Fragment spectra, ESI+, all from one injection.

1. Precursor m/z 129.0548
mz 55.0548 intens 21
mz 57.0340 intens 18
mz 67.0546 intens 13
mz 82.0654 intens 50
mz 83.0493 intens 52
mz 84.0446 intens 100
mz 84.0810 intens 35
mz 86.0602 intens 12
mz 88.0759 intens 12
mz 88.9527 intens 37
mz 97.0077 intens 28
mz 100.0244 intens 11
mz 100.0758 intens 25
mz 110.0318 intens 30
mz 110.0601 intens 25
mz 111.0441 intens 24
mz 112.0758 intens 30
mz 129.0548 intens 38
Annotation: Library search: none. Formula: undetermined. Losses from the precursor: H2O to 111.0441, CH2O2 to 83.0493, C2H2O3 to 55.0548. Fragments with one fitting formula: 111.0441 C6H7O2+, 84.0446 C4H6NO+, 83.0493 C5H7O+, 67.0546 C5H7+. RT 0.7 min.

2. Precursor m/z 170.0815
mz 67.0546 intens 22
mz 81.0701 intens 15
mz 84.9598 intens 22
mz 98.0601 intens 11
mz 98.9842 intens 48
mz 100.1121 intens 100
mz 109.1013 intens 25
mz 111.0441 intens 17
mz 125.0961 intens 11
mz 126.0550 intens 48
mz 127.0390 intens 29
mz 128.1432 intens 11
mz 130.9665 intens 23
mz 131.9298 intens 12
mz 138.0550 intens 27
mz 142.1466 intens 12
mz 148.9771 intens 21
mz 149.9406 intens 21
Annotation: Composition C8H12NO3+; not identified further. A better scan would help confirm this. Some main peaks are unassigned, so the spectrum may be mixed. RT 0.7 min.

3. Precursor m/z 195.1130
mz 58.0656 intens 10 C3H8N+
mz 70.0654 intens 44 C4H8N+
mz 80.0498 intens 9 C5H6N+
mz 85.0286 intens 6 C4H5O2+
mz 89.0598 intens 11
mz 98.0601 intens 15 C5H8NO+ (C5H7NO lost)
mz 120.0445 intens 19 C7H6NO+ (C3H9NO lost)
mz 121.0283 intens 10 C7H5O2+ (C3H10N2 lost)
mz 122.0600 intens 5 C7H8NO+ (C3H7NO lost)
mz 125.9643 intens 6
mz 135.0441 intens 23 C8H7O2+ (C2H8N2 lost)
mz 149.0713 intens 6 C8H9N2O+ (C2H6O lost)
mz 149.9617 intens 8
mz 150.0913 intens 5 C9H12NO+ (CH3NO lost)
mz 172.9771 intens 8
mz 177.1023 intens 8 C10H13N2O+ (H2O lost)
mz 178.0862 intens 10 C10H12NO2+ (NH3 lost)
mz 195.1129 intens 100 C10H15N2O2+ precursor
Annotation: [M+H]+ of C10H14N2O2; a weak lead is O=C1C2CCCN2C(=O)C2CCCN12 or something close to it. RT 0.7 min.
Possible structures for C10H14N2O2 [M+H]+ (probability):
- 65% O=C1C2CCCN2C(=O)C2CCCN12
- 6% C=CCC1NC(=O)C2CCCN2C1=O
- 29% something else

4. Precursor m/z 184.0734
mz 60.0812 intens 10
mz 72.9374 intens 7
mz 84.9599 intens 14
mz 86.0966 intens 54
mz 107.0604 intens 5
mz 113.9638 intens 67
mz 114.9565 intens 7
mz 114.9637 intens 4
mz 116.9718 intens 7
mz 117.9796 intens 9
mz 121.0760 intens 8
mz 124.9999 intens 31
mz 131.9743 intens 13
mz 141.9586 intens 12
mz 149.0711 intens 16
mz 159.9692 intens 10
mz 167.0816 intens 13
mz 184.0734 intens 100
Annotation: Composition C5H15NO4P+; not identified further. RT 0.7 min.

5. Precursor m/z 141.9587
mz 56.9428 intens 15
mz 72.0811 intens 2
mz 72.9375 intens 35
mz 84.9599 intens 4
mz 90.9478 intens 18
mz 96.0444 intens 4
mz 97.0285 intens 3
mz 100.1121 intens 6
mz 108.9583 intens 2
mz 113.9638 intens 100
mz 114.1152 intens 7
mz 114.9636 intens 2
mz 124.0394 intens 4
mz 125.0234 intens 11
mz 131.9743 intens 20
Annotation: Reads as inorganic or metal-containing ion. RT 0.7 min.

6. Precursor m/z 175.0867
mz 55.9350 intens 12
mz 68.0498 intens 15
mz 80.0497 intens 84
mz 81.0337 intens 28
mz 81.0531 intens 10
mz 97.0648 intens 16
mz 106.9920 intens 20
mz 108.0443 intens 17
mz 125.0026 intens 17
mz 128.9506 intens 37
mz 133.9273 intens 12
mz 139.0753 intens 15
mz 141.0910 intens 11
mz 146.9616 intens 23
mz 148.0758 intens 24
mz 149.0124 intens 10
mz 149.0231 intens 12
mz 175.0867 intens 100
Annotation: Tentative composition C10H11N2O+. RT 0.7 min.

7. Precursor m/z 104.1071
mz 50.9040 intens 1
mz 58.0656 intens 18 C3H8N+ dimethyliminium
mz 58.9420 intens 1
mz 59.0689 intens 1
mz 60.0449 intens 4 C2H6NO+ (C3H8 lost)
mz 60.0813 intens 15 C3H10N+ protonated trimethylamine
mz 61.0401 intens 2
mz 75.1001 intens 2
mz 76.9641 intens 1
mz 85.0285 intens 3
mz 86.0601 intens 2
mz 97.0077 intens 7
mz 104.1070 intens 100 C5H14NO+ precursor
Annotation: [M]+ of C5H14NO, probably Choline, C[N+](C)(C)CCO. Class: Organonitrogen compounds. A better scan would help confirm this. RT 0.8 min.
Possible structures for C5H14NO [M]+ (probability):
- 86% Choline, C[N+](C)(C)CCO
- 14% something else

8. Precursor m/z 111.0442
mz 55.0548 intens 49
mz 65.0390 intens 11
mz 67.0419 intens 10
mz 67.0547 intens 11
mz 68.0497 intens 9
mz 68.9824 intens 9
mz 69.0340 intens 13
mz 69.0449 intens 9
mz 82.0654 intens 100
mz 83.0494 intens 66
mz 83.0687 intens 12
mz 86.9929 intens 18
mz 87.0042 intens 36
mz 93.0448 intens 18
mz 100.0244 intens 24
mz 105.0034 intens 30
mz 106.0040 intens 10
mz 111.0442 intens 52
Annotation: Likely formula C6H6O2 ([M+H]+, ion C6H7O2+). RT 0.8 min.

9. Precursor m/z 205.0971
mz 80.0497 intens 9 C5H6N+
mz 81.0337 intens 39 C5H5O+
mz 85.0285 intens 10 C4H5O2+
mz 97.0284 intens 6 C5H5O2+
mz 109.0285 intens 9 C6H5O2+ (C5H8N2 lost)
mz 109.0649 intens 8 C7H9O+ (C4H4N2O lost)
mz 110.0601 intens 7 C6H8NO+ (C5H5NO lost)
mz 118.0652 intens 9 C8H8N+ (C3H5NO2 lost)
mz 123.0805 intens 11 C8H11O+ (C3H2N2O lost)
mz 144.0809 intens 12 C10H10N+ (CH3NO2 lost)
mz 146.0601 intens 68 C9H8NO+ (C2H5NO lost)
mz 146.9819 intens 16
mz 159.0919 intens 8 C10H11N2+ (CH2O2 lost)
mz 160.0758 intens 11 C10H10NO+ (CH3NO lost)
mz 187.0867 intens 16 C11H11N2O+ (H2O lost)
mz 188.0707 intens 100 C11H10NO2+ (NH3 lost)
mz 189.0740 intens 9
mz 205.0972 intens 24 C11H13N2O2+ precursor
Annotation: [M+H]+ of C11H12N2O2; best candidate, uncertain: Tryptophan, NC(Cc1c[nH]c2ccccc12)C(=O)O. RT 0.8 min.
Possible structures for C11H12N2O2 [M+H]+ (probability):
- 67% Tryptophan, NC(Cc1c[nH]c2ccccc12)C(=O)O
- 33% something else

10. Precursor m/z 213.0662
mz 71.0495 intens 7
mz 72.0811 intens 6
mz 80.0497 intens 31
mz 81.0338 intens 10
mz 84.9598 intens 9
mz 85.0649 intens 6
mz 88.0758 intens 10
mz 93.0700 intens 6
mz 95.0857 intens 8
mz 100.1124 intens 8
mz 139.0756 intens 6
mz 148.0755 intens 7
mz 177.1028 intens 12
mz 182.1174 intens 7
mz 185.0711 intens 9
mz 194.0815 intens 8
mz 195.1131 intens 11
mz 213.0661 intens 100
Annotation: Tentative composition C12H9N2O2+. A better scan would help confirm this. RT 0.8 min.

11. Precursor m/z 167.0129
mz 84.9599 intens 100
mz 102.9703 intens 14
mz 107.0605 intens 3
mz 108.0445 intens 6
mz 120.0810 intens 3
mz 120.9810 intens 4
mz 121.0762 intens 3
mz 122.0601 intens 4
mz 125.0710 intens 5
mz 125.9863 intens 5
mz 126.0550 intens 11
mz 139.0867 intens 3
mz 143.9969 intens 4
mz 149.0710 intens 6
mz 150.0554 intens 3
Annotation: Likely calcium adduct ion: CaC5H7N2O2+. RT 0.8 min.

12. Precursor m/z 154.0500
mz 58.0657 intens 9
mz 59.0735 intens 6
mz 67.0547 intens 12 C5H7+ (C2HNO3 lost)
mz 68.0499 intens 6 C4H6N+ (C3H2O3 lost)
mz 80.0497 intens 24 C5H6N+ (C2H2O3 lost)
mz 81.0337 intens 12 C5H5O+ (C2H3NO2 lost)
mz 96.0810 intens 6
mz 98.0602 intens 7 C5H8NO+ (C2O2 lost)
mz 107.0604 intens 9
mz 108.0445 intens 100 C6H6NO+ (CH2O2 lost)
mz 108.0808 intens 13
mz 109.0285 intens 9 C6H5O2+ (CH3NO lost)
mz 109.0479 intens 8
mz 109.1012 intens 7
mz 113.9638 intens 6
mz 125.0711 intens 19
mz 126.0551 intens 75 C6H8NO2+ (CO lost)
mz 136.0758 intens 18
Annotation: Likely formula C7H7NO3 ([M+H]+, ion C7H8NO3+). RT 0.9 min.

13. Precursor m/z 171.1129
mz 55.0548 intens 6 C4H7+
mz 58.0657 intens 100 C3H8N+
mz 84.9600 intens 7
mz 89.0711 intens 5 C3H9N2O+ (C5H6O lost)
mz 98.9842 intens 5
mz 100.1122 intens 41 C6H14N+ (C2HNO2 lost)
mz 109.1013 intens 7
mz 111.0441 intens 6 C6H7O2+ (C2H8N2 lost)
mz 125.1075 intens 6 C7H13N2+ (CH2O2 lost)
mz 126.0550 intens 21 C6H8NO2+ (C2H7N lost)
mz 126.0914 intens 6 C7H12NO+ (CH3NO lost)
mz 127.0391 intens 11
mz 130.9664 intens 10
mz 142.1465 intens 8
mz 144.0656 intens 6
mz 144.1020 intens 38 C7H14NO2+ (HCN lost)
mz 148.9770 intens 7
mz 149.9403 intens 6
Annotation: Likely formula C8H14N2O2 ([M+H]+, ion C8H15N2O2+). RT 0.9 min.

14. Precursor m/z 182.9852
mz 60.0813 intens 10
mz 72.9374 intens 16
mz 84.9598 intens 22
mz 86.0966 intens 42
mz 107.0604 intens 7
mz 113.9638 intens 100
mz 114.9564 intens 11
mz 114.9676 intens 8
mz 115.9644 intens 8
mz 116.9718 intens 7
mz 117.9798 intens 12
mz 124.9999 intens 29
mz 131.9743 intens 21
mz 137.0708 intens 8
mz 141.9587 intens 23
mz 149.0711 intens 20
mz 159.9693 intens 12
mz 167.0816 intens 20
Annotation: Likely iron adduct ion: FeC5H7N2O2+. RT 0.9 min.

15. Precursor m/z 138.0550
mz 67.0546 intens 36 C5H7+ (C2HNO2 lost)
mz 70.9421 intens 22
mz 74.0968 intens 27
mz 81.0701 intens 15
mz 82.0654 intens 59 C5H8N+ (C2O2 lost)
mz 83.0493 intens 43 C5H7O+ (C2HNO lost)
mz 88.9524 intens 14
mz 93.0699 intens 17
mz 94.0653 intens 34 C6H8N+ (CO2 lost)
mz 95.0493 intens 38 C6H7O+ (HNCO lost)
mz 96.0444 intens 14 C5H6NO+ (C2H2O lost)
mz 108.0444 intens 15 C6H6NO+ (CH2O lost)
mz 109.0762 intens 21
mz 110.0601 intens 52 C6H8NO+ (CO lost)
mz 111.9685 intens 83
mz 121.0762 intens 43
mz 122.0602 intens 28
mz 138.0551 intens 100 C7H8NO2+ precursor
Annotation: Composition C7H8NO2+; not identified further. RT 0.9 min.

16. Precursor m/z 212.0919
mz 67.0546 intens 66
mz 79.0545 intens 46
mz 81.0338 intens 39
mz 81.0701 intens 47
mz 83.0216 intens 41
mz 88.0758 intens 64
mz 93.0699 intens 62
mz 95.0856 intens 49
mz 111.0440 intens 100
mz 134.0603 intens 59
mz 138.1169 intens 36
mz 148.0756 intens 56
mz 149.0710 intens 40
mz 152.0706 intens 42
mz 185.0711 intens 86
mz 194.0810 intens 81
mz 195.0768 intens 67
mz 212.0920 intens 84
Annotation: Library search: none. Formula: undetermined. Losses from the precursor: H2O to 194.0810, C2H4O2 to 152.0706, CH2O2 + H2O to 148.0756. Fragments with one fitting formula: 152.0706 C8H10NO2+, 111.0440 C6H7O2+, 95.0856 C7H11+, 93.0699 C7H9+, 88.0758 C4H10NO+, 81.0701 C6H9+, 81.0338 C5H5O+, 79.0545 C6H7+, 67.0546 C5H7+. RT 1.0 min.

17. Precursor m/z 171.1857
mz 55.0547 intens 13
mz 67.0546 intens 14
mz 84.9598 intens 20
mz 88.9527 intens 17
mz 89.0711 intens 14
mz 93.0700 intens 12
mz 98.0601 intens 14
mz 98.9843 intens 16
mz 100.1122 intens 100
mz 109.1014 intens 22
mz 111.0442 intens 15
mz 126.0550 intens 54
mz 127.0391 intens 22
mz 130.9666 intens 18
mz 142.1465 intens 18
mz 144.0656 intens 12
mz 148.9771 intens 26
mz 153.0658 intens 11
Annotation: Likely formula C10H22N2 ([M+H]+, ion C10H23N2+). Some main peaks are unassigned, so the spectrum may be mixed. RT 1.0 min.

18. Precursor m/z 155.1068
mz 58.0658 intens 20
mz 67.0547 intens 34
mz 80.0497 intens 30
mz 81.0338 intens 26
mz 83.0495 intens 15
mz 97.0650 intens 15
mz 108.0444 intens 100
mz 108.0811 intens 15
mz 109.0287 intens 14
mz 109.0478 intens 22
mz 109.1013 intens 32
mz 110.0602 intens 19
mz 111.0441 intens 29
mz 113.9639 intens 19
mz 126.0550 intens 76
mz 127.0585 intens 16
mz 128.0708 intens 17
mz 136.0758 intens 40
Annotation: Likely formula C9H14O2 ([M+H]+, ion C9H15O2+). Some main peaks are unassigned, so the spectrum may be mixed. RT 1.0 min.

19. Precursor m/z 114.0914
mz 55.0548 intens 3 C4H7+ (C2H5NO lost)
mz 58.0656 intens 3 C3H8N+ (C3H4O lost)
mz 67.0546 intens 3 C5H7+ (CH5NO lost)
mz 68.0498 intens 5 C4H6N+ (C2H6O lost)
mz 69.0339 intens 7 C4H5O+ (C2H7N lost)
mz 69.0702 intens 9 C5H9+ (CH3NO lost)
mz 70.0655 intens 5 C4H8N+ (C2H4O lost)
mz 72.0811 intens 13 C4H10N+ (C2H2O lost)
mz 72.9375 intens 31
mz 79.0545 intens 7 C6H7+ (H2O + NH3 lost)
mz 86.0602 intens 5 C4H8NO+ (C2H4 lost)
mz 87.0443 intens 2
mz 90.9478 intens 8
mz 96.0445 intens 5
mz 96.0809 intens 9 C6H10N+ (H2O lost)
mz 97.0285 intens 4
mz 97.0649 intens 4 C6H9O+ (NH3 lost)
mz 114.0915 intens 100 C6H12NO+ precursor
Annotation: Likely formula C6H11NO ([M+H]+, ion C6H12NO+). RT 1.0 min.
Possible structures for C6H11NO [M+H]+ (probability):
- 13% Caprolactam, OC1=NCCCCC1
- 5% 3-iminohexan-2-one, CCCC(=N)C(C)=O
- 82% something else

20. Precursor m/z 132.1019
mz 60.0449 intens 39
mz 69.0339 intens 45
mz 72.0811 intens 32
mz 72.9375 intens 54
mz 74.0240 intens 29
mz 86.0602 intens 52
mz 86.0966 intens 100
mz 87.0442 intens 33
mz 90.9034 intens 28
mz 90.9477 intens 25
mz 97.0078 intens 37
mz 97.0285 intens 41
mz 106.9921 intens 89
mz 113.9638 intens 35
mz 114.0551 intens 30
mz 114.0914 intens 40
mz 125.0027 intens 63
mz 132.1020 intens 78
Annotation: Likely formula C6H13NO2 ([M+H]+, ion C6H14NO2+). RT 1.1 min.

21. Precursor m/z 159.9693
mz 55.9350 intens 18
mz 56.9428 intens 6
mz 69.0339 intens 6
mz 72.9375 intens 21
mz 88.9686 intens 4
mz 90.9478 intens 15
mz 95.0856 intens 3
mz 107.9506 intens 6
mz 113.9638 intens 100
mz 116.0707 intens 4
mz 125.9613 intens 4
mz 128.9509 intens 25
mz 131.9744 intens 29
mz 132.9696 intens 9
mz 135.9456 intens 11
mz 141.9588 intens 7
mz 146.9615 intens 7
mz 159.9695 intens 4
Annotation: Reads as inorganic or metal-containing ion. RT 1.1 min.

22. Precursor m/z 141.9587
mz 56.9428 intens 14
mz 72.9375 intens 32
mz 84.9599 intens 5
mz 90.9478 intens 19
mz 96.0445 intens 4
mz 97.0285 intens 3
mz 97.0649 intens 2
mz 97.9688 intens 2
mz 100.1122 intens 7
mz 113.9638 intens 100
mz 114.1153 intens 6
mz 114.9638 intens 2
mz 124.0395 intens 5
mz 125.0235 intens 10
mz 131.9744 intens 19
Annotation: Reads as inorganic or metal-containing ion. RT 1.1 min.

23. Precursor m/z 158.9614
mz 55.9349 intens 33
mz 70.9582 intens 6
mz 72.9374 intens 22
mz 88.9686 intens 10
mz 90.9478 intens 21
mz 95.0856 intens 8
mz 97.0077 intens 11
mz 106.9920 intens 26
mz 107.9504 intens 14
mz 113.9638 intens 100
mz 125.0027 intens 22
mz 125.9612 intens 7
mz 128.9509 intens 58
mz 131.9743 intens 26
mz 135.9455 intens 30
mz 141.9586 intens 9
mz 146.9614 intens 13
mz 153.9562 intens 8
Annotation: Reads as inorganic or metal-containing ion. RT 1.1 min.

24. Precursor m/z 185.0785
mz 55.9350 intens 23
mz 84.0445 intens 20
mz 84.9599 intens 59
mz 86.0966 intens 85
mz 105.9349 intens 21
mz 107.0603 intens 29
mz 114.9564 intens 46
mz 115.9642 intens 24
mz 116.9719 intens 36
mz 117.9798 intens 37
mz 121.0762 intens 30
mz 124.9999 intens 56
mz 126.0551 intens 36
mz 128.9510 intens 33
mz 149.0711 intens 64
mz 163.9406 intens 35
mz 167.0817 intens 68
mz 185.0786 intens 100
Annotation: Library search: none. Formula: undetermined. Fragments with one fitting formula: 126.0551 C6H8NO2+, 121.0762 C7H9N2+, 107.0603 C6H7N2+. RT 1.1 min.

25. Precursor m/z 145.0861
mz 57.0340 intens 26 C3H5O+ (C4H8O2 lost)
mz 69.0339 intens 6 C4H5O+ (C3H8O2 lost)
mz 71.0495 intens 66 C4H7O+ (C3H6O2 lost)
mz 81.0337 intens 14 C5H5O+ (C2H8O2 lost)
mz 84.0446 intens 11
mz 84.9599 intens 35
mz 85.0286 intens 22 C4H5O2+ (C3H8O lost)
mz 89.0599 intens 18 C4H9O2+ (C3H4O lost)
mz 98.0602 intens 20
mz 99.0442 intens 100 C5H7O2+ (C2H6O lost)
mz 100.0475 intens 6
mz 100.0759 intens 8
mz 100.1122 intens 29
mz 109.0286 intens 8
mz 126.0551 intens 8
mz 127.0392 intens 29
mz 128.0706 intens 6
mz 145.0862 intens 17 C7H13O3+ precursor
Annotation: Likely formula C7H12O3 ([M+H]+, ion C7H13O3+). RT 1.1 min.

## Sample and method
Sample origin: Homo sapiens
MS platform: Q Exactive
Run details: material: human milk
Tags: Human milk, Breastmilk
